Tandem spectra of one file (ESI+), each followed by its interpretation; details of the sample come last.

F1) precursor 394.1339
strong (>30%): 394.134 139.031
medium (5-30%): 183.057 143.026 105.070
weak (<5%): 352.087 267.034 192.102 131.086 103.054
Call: Formula candidates: C21H26Cl2NO2+, score 0.66. Top candidate: [M+H]+ of C21H25Cl2NO2. Assuming C21H26Cl2NO2+: fragments: 352.087 C18H20Cl2NO2+, 267.034 C14H13Cl2O+, 192.102 C11H14NO2+, 183.057 C10H12ClO+, 143.026 C7H8ClO+, 139.031 C8H8Cl+, 131.086 C10H11+, 105.070 C8H9+, 103.054 C8H7+. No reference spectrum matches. Elutes at 6.8 min.

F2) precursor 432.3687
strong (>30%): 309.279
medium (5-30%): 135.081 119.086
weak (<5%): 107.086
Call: Likely formula C24H46O5 ([M+NH4]+, ion C24H50NO5+). Some main peaks are unassigned, so the spectrum may be mixed. Elutes at 6.8 min.

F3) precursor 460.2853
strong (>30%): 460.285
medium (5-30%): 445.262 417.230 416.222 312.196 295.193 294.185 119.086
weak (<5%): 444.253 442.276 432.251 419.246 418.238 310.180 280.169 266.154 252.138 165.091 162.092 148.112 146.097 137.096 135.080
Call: Best ion formula, uncertain: C30H38NO3+. A better scan would help confirm this. Estimated probability 0.76. Elutes at 6.9 min.
Peak assignments: 119.086 C9H11+; 135.080 C9H11O+; 137.096 C9H13O+; 146.097 C10H12N+; 148.112 C10H14N+; 162.092 C10H12NO+; 165.091 C10H13O2+; 252.138 C17H18NO+; 266.154 C18H20NO+ (loss of C12H18O2); 280.169 C19H22NO+ (loss of C11H16O2); 294.185 C20H24NO+ (loss of C10H14O2); 295.193 C20H25NO+•; 310.180 C20H24NO2+ (loss of C10H14O); 312.196 C20H26NO2+ (loss of C10H12O); 416.222 C27H30NO3+ (loss of C3H8); 417.230 C27H31NO3+•; 418.238 C27H32NO3+ (loss of C3H6); 442.276 C30H36NO2+ (loss of H2O); 444.253 C29H34NO3+ (loss of CH4); 445.262 C29H35NO3+•; 460.285 C30H38NO3+ precursor

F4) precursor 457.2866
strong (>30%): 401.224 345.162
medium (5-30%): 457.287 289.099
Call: Likely formula C28H41O3P ([M+H]+, ion C28H42O3P+). Estimated probability 0.71. Elutes at 7.0 min.
Peak assignments: 289.099 C16H18O3P+ (loss of C12H24); 345.162 C20H26O3P+ (loss of C8H16); 401.224 C24H34O3P+ (loss of C4H8); 457.287 C28H42O3P+ precursor
Candidates for C28H41O3P [M+H]+, with the chance of each: 27% CC(C)(C)c1cc(C(C)(C)C)c2op(O)oc3c(C(C)(C)C)cc(C(C)(C)C)cc3c2c1; 73% none of these

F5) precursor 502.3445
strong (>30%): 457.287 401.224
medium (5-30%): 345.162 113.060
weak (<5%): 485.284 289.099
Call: Neutral losses: C2H7N to 457.287. Fragments with one fitting formula: 113.060 C6H9O2+. Formula candidates: C30H49NO3P+, score 0.23. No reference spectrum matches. Elutes at 7.0 min.

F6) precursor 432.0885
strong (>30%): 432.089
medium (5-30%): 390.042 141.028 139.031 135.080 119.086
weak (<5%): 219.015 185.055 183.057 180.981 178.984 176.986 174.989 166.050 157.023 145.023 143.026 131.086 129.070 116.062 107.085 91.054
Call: Neutral losses: C3H6 to 390.042. Fragments with one fitting formula: 135.080 C9H11O+, 131.086 C10H11+, 129.070 C10H9+, 119.086 C9H11+, 107.085 C8H11+, 91.054 C7H7+. Commonly read as 91.054 (benzyl or tropylium), though other structures fit. No formula scored well. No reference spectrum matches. Elutes at 7.0 min.

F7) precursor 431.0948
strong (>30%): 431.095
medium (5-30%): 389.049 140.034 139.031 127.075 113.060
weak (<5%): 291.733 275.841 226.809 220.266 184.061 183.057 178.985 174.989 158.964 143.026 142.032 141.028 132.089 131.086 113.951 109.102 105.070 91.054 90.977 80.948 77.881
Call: Best ion formula, uncertain: C19H20NaO10+. A better scan would help confirm this. Elutes at 7.0 min.

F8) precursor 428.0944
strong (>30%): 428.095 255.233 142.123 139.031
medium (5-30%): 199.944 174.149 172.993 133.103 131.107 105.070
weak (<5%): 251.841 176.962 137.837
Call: Fragments with one fitting formula: 174.149 C9H20NO2+, 142.123 C8H16NO+, 131.107 C7H15O2+, 105.070 C8H9+. No formula scored well. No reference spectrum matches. Elutes at 7.1 min.

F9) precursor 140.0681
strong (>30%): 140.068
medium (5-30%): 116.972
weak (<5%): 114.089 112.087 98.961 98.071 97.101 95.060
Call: Reads as inorganic or metal-containing ion. A better scan would help confirm this. Estimated probability 0.78. Elutes at 7.2 min.

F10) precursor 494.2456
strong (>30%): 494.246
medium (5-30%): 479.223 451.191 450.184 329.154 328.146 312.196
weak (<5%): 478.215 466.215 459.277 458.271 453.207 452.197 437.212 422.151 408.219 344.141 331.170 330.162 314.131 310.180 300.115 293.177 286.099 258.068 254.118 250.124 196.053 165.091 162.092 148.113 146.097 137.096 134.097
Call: Neutral losses: C2H4 to 466.215. Fragments with one fitting formula: 148.113 C10H14N+, 146.097 C10H12N+, 137.096 C9H13O+. Formula candidates: C29H37NO4P+, score 0.15. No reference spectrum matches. Elutes at 7.2 min.

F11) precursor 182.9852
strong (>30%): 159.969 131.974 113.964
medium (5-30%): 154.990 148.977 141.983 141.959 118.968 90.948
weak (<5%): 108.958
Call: Reads as inorganic or metal-containing ion. Estimated probability 0.80. Elutes at 7.2 min.

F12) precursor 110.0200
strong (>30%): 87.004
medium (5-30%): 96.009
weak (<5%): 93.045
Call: Reads as magnesium adduct ion (MgC2H4N3O+). A better scan would help confirm this. Estimated probability 0.90. Elutes at 7.3 min.

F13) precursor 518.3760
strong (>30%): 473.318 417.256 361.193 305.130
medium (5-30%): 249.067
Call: Neutral losses: C2H7N to 473.318. Formula candidates: C31H53NO3P+, score 0.24. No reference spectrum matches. Elutes at 7.3 min.

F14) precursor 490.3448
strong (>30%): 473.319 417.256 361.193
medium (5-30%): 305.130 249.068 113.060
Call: Best ion formula, uncertain: C29H49NO3P+. Estimated probability 0.78. Elutes at 7.3 min.
Peak assignments: 249.068 C13H14O3P+; 305.130 C17H22O3P+ (loss of C12H27N); 361.193 C21H30O3P+ (loss of C8H19N); 417.256 C25H38O3P+ (loss of C4H11N); 473.319 C29H46O3P+ (loss of NH3)
Candidates for C29H45O3P [M+NH4]+, with the chance of each: 30% bis(2,4-ditert-butylphenyl) methyl phosphite, COP(Oc1ccc(C(C)(C)C)cc1C(C)(C)C)Oc1ccc(C(C)(C)C)cc1C(C)(C)C; 11% CC(C)(C)c1ccc(OP(C)(=O)Oc2ccc(C(C)(C)C)cc2C(C)(C)C)c(C(C)(C)C)c1; 59% none of these

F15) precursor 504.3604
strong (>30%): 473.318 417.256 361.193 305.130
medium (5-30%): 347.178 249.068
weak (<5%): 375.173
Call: Neutral losses: CH5N to 473.318. Formula candidates: C30H51NO3P+, score 0.22. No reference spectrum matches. Elutes at 7.3 min.

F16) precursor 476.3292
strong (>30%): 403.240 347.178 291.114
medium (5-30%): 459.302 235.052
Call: Tentatively bis(2,4-ditert-butylphenyl) hydrogen phosphite, CC(C)(C)c1ccc(OP(O)Oc2ccc(C(C)(C)C)cc2C(C)(C)C)c(C(C)(C)C)c1 (C28H43O3P, [M+NH4]+). Likely class: Benzene and substituted derivatives. Estimated probability 0.57. Elutes at 7.4 min.
Peak assignments: 235.052 C12H12O3P+; 291.114 C16H20O3P+ (loss of C12H27N); 347.178 C20H28O3P+ (loss of C8H19N); 403.240 C24H36O3P+ (loss of C4H11N); 459.302 C28H44O3P+ (loss of NH3)
Candidates for C28H43O3P [M+NH4]+, with the chance of each: 57% bis(2,4-ditert-butylphenyl) hydrogen phosphite, CC(C)(C)c1ccc(OP(O)Oc2ccc(C(C)(C)C)cc2C(C)(C)C)c(C(C)(C)C)c1; 43% none of these

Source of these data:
Sample origin: Homo sapiens
Mass spectrometer: Q Exactive
Extract: methanol-water (1:1)
Method: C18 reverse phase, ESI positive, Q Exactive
Clinical group: no disease reported
Material: tooth powder
Dataset: phase2 1000 teeth
Accession: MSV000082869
